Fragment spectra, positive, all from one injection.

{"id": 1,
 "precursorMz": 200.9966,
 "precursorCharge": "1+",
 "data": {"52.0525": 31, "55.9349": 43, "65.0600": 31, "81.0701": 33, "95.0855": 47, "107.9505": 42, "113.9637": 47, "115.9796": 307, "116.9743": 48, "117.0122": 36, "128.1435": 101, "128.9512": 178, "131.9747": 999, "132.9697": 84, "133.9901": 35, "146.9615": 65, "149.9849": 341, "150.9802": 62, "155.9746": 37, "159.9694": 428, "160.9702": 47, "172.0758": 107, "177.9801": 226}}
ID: Reads as inorganic or metal-containing ion. (p = 0.80). tR 5.2 min.

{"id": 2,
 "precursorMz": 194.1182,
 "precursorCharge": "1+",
 "data": {"58.0656": [165, "C3H8N+"], "58.9087": 24, "60.0448": [40, "C2H6NO+"], "69.9911": 25, "76.1102": 24, "83.9299": 40, "89.0598": 84, "93.0700": [36, "C7H9+"], "102.9485": 30, "107.0857": [46, "C8H11+ loss of C3H5NO2"], "113.9402": 27, "113.9639": 188, "125.9644": 52, "126.9723": 97, "130.0172": 79, "131.9512": 68, "131.9745": 84, "134.0613": 28, "135.0444": [566, "C8H7O2+ loss of C3H9N"], "135.1173": [192, "C10H15+ loss of CHNO2"], "136.0481": 52, "137.0965": [42, "C9H13O+ loss of C2H3NO"], "140.9514": 37, "148.0873": 27, "149.0600": [73, "C9H9O2+ loss of C2H7N"], "149.9616": 136, "172.9777": 134, "194.1181": [999, "C11H16NO2+ (precursor)"]}}
ID: Likely formula C11H15NO2 ([M+H]+, ion C11H16NO2+). A better scan would help confirm this. (p = 0.74). tR 5.2 min.

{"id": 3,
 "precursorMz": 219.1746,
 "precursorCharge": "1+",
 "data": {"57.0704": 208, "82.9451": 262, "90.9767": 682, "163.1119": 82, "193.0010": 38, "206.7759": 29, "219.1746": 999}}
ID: Tentative composition C15H23O+. tR 5.2 min.

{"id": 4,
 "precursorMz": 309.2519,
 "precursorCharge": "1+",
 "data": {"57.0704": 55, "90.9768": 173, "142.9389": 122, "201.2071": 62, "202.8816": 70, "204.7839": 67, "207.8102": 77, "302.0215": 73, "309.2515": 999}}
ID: Tentative composition C16H34N2NaO2+. This ion alone may not settle the call. tR 5.1 min.

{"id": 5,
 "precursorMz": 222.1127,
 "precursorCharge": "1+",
 "data": {"58.0656": [636, "C3H8N+"], "59.0734": 53, "60.0812": [95, "C3H10N+"], "72.9374": 58, "79.0544": [88, "C6H7+"], "91.0543": [214, "C7H7+"], "93.0700": [283, "C7H9+"], "111.9686": 64, "113.9639": 750, "119.0495": [539, "C8H7O+"], "121.0650": [245, "C8H9O+"], "131.9747": 176, "135.0443": [117, "C8H7O2+ loss of C4H9NO"], "137.9646": 107, "141.9590": 794, "155.9749": 292, "156.9825": 92, "157.9742": 59, "159.9693": 549, "163.0390": [162, "C9H7O3+ loss of C3H9N"], "165.0548": [394, "C9H9O3+ loss of C3H7N"], "174.9933": 58, "177.9568": 211, "178.1230": [514, "C11H16NO+ loss of CO2"], "179.1256": 54, "182.9622": 72, "200.9728": 273, "222.1125": [999, "C12H16NO3+ (precursor)"]}}
ID: Tentative composition C12H16NO3+. (p = 0.85). tR 4.9 min.

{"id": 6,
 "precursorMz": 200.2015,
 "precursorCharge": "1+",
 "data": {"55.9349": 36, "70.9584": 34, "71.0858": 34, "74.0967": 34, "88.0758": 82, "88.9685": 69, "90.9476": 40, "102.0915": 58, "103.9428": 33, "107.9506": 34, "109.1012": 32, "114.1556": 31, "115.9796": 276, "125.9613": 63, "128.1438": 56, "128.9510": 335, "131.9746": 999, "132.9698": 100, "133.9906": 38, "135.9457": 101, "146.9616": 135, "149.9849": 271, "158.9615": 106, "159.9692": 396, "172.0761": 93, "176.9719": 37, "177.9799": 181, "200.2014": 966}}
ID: Reads as inorganic or metal-containing ion. (p = 0.80). tR 5.1 min.

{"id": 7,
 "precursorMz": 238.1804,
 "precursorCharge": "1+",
 "data": {"57.0704": [999, "C4H9+"], "58.0656": 36, "60.0449": 34, "66.0283": 32, "83.0858": [59, "C6H11+"], "85.1012": 30, "89.0598": 84, "90.9767": 150, "97.0314": 36, "123.0807": [87, "C8H11O+"], "137.0603": [57, "C8H9O2+"], "137.0968": [46, "C9H13O+"], "146.0604": 141, "147.0682": 81, "151.0757": [116, "C9H11O2+ loss of C5H13N"], "165.0913": [528, "C10H13O2+ loss of C4H11N"], "166.0945": 62, "175.1786": 42, "221.1541": [233, "C14H21O2+ loss of NH3"], "222.1581": 44, "223.7562": 32, "228.7545": 34, "230.1371": 40}}
ID: Tentatively 2,6-Di-tert-butyl-1,4-benzoquinone, CC(C)(C)C1=CC(=O)C=C(C(C)(C)C)C1=O (C14H20O2, [M+NH4]+). (p = 0.62). tR 5.3 min.
Possible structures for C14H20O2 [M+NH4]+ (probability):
- 2,6-Di-tert-butyl-1,4-benzoquinone, CC(C)(C)C1=CC(=O)C=C(C(C)(C)C)C1=O, p=62%
- CC(C)(C)C1=CC(=O)C(C(C)(C)C)=CC1=O, p=12%
- other, p=26%

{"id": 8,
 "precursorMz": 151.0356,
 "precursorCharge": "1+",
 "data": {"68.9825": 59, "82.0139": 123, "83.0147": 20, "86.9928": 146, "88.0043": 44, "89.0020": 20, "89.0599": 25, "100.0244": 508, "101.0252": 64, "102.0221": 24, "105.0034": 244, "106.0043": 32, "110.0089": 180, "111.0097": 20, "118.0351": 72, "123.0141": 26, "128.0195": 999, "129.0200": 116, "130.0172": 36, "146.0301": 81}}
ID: Reads as magnesium adduct ion (MgC5H7N2O2+). (p = 0.79). tR 4.9 min.

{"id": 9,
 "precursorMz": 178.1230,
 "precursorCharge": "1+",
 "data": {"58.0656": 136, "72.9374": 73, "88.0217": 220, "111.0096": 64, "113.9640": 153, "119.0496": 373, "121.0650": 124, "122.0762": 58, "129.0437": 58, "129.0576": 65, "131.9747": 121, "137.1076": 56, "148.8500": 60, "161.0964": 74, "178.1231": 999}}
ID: Likely formula C11H15NO ([M+H]+, ion C11H16NO+). tR 5.3 min.

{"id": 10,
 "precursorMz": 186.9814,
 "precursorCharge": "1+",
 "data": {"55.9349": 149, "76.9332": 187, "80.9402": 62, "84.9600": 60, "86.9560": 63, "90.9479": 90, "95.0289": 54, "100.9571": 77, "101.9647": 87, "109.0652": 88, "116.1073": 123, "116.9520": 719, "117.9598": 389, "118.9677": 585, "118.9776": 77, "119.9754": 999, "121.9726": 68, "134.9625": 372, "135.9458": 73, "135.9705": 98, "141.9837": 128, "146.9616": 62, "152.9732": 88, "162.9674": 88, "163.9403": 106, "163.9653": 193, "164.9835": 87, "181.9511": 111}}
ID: Reads as inorganic or metal-containing ion. (p = 0.80). tR 5.2 min.

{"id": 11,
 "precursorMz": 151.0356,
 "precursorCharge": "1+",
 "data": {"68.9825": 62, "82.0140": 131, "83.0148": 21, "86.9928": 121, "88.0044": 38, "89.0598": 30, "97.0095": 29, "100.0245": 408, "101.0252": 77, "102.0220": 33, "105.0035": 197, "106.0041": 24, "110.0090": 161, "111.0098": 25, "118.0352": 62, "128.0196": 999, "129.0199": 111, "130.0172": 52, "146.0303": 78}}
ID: Reads as magnesium adduct ion (MgC5H7N2O2+). (p = 0.79). tR 5.2 min.

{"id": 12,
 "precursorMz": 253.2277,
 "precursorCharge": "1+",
 "data": {"51.9429": 51, "60.0427": 60, "60.0450": [84, "C2H6NO+"], "69.0702": [174, "C5H9+"], "73.0399": [97, "C2H5N2O+"], "80.9480": 72, "81.0700": [80, "C6H9+"], "82.9450": 61, "83.0857": [157, "C6H11+"], "90.9768": 87, "91.8903": 90, "92.8631": 68, "95.0855": [123, "C7H11+"], "98.0752": 69, "109.1013": [87, "C8H13+"], "121.1244": 65, "123.0422": 73, "127.0868": [145, "C6H11N2O+"], "179.1069": 86, "186.9055": 70, "210.2222": [83, "C14H28N+ loss of HNCO"], "212.2375": 115, "253.2276": [999, "C15H29N2O+ (precursor)"]}}
ID: Tentative composition C15H29N2O+. (p = 0.55). tR 5.1 min.
Possible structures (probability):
- CC1(C)C2CCC(C2)C1(C)NC(=O)C[N+](C)(C)C as [M]+, p=10%
- CC(=CCCC(C)CC1N2CCCN1CC2)CO as [M+H]+ (in silico), p=5%
- other, p=85%

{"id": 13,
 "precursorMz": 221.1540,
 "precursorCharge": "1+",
 "data": {"57.0704": [999, "C4H9+ from *C(C)(C)C"], "58.0656": 419, "59.0734": 24, "90.9768": 331, "91.0542": [98, "C7H7+"], "111.9686": 65, "119.0495": [462, "C8H7O+"], "119.0858": 37, "120.0527": 32, "120.8379": 24, "120.8731": 21, "123.0809": 32, "135.0444": [119, "C8H7O2+ loss of C6H14"], "137.0602": [62, "C8H9O2+ loss of C6H12"], "137.0965": [59, "C9H13O+ loss of C5H8O"], "139.9638": 55, "140.9622": 42, "147.0811": [41, "C10H11O+ loss of C4H10O"], "151.0755": [62, "C9H11O2+ loss of C5H10"], "151.1962": 23, "157.9739": 44, "163.0391": 108, "165.0914": [246, "C10H13O2+ from *C1=CC(=O)C=C(C(C)(C)C)C1=O"], "166.0945": 30, "175.1484": 26, "178.1230": 435, "221.1534": [58, "C14H21O2+ (precursor)"]}}
ID: Likely 2,6-Di-tert-butyl-1,4-benzoquinone, CC(C)(C)C1=CC(=O)C=C(C(C)(C)C)C1=O (C14H20O2, [M+H]+). (p = 0.82). tR 5.3 min.
Possible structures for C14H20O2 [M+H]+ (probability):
- 2,6-Di-tert-butyl-1,4-benzoquinone, CC(C)(C)C1=CC(=O)C=C(C(C)(C)C)C1=O, p=82%
- CC(C)(C)C1=CC(=O)C(C(C)(C)C)=CC1=O, p=7%
- other, p=11%

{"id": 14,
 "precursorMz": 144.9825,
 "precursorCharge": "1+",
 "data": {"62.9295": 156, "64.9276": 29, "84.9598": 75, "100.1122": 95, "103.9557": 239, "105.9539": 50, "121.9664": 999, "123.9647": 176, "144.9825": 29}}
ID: Reads as inorganic or metal-containing ion. (p = 0.80). tR 4.9 min.

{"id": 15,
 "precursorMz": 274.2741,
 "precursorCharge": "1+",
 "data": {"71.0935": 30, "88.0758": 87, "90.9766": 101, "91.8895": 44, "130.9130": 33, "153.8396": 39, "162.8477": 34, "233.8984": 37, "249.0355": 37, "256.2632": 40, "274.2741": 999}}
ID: Composition C16H36NO2+; not identified further. tR 5.0 min.
